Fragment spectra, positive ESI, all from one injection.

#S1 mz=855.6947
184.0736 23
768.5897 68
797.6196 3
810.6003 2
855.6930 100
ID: Best ion formula, uncertain: C49H96N2O7P+. Retention time: 6.6 min.
Peak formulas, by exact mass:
  184.0736 C5H15NO4P+
  768.5897 C44H83NO7P+ (loss of C5H13N)
  797.6196 C45H86N2O7P+ (loss of C4H10)
  855.6930 C49H96N2O7P+ (precursor)

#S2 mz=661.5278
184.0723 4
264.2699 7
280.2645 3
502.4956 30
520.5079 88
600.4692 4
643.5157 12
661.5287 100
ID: Probably PE-Cer 34:1;O2, C36H73N2O6P, as [M+H]+. Retention time: 5.9 min.
Peak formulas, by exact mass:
  264.2699 C18H34N+
  502.4956 C34H64NO+ (loss of C2H10NO5P)
  520.5079 C34H66NO2+ (loss of C2H8NO4P)
  643.5157 C36H72N2O5P+ (loss of H2O)
  661.5287 C36H74N2O6P+ (precursor)

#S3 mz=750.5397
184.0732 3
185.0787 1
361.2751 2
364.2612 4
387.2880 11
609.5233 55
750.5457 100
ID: Composition C43H77NO7P+; not identified further. Retention time: 6.6 min.

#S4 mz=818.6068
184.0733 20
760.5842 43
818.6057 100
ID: Best ion formula, uncertain: C48H85NO7P+. This scan alone may not settle the call. Retention time: 6.6 min.

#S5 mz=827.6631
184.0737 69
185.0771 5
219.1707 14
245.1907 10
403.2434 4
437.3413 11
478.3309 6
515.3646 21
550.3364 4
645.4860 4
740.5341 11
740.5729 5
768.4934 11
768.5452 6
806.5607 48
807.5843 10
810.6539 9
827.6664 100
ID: Best ion formula, uncertain: C47H92N2O7P+. Retention time: 6.0 min.
Peak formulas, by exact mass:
  184.0737 C5H15NO4P+
  219.1707 C10H23N2O3+
  245.1907 C17H25O+
  478.3309 C24H49NO6P+
  515.3646 C27H52N2O5P+
  645.4860 C36H70O7P+ (loss of C11H22N2)
  827.6664 C47H92N2O7P+ (precursor)

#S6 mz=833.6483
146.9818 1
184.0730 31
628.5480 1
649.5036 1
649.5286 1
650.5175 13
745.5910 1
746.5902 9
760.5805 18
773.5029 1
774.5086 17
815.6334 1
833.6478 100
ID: A weak lead: SM 44:6;O2, C49H89N2O6P, [M+H]+. This scan alone may not settle the call. Retention time: 6.6 min.
Peak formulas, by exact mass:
  184.0730 C5H15NO4P+
  650.5175 C38H71N2O4P+•
  760.5805 C46H81O6P+•
  833.6478 C49H90N2O6P+ (precursor)

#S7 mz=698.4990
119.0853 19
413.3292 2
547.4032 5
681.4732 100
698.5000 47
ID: Best ion formula, uncertain: C42H68NO7+. Retention time: 6.1 min.
Peak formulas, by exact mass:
  119.0853 C9H11+
  681.4732 C42H65O7+ (loss of NH3)
  698.5000 C42H68NO7+ (precursor)
Ranked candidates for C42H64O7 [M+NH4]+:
  0.14 CCCCCCCCCCCCCCCCCC(=O)OCC(O)C1OC(c2ccc(C)c(C)c2)OC2COC(c3ccc(C)c(C)c3)OC21
  0.86 other

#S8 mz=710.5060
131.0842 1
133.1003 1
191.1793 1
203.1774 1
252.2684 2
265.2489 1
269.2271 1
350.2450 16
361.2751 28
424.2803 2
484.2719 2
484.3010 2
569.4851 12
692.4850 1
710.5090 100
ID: Best ion formula, uncertain: C40H73NO7P+. Retention time: 6.3 min.
Peak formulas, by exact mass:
  252.2684 C17H34N+
  350.2450 C17H37NO4P+
  361.2751 C23H37O3+
  424.2803 C20H43NO6P+
  710.5090 C40H73NO7P+ (precursor)

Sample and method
Species: Homo sapiens
Method: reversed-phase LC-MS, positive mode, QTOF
Clinical group: scleroderma with PAH
Treatment: peak exercise
Material: plasma
Title: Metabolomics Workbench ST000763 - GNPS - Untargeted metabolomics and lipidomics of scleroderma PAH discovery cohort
